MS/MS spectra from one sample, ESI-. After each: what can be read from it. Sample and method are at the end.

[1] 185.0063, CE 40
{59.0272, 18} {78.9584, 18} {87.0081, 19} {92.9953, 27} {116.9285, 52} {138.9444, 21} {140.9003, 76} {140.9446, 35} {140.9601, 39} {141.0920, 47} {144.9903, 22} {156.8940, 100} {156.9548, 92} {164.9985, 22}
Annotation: Likely inorganic or metal-containing ion. (p = 0.80) The spectrum may be mixed. Observed at 240 s.

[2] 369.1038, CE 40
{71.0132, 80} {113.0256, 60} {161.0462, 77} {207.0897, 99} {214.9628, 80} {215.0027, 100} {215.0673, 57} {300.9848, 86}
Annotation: Best ion formula, uncertain: C13H21O12-. The spectrum may be mixed. Observed at 240 s.

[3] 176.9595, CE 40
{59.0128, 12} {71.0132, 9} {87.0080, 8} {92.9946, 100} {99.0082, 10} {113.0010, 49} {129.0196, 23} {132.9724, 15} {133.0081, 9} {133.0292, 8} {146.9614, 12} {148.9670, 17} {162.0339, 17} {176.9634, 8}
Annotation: Formula: undetermined. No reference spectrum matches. The spectrum may be mixed. Observed at 241 s.

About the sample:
Source: Triticum aestivum
Acquired on: Thermo Q Exactive HF-X Orbitrap
Material: grain
Extract: 80% methanol
Strain: Zhoumai 22
Method: negative polarity, C18
Sample: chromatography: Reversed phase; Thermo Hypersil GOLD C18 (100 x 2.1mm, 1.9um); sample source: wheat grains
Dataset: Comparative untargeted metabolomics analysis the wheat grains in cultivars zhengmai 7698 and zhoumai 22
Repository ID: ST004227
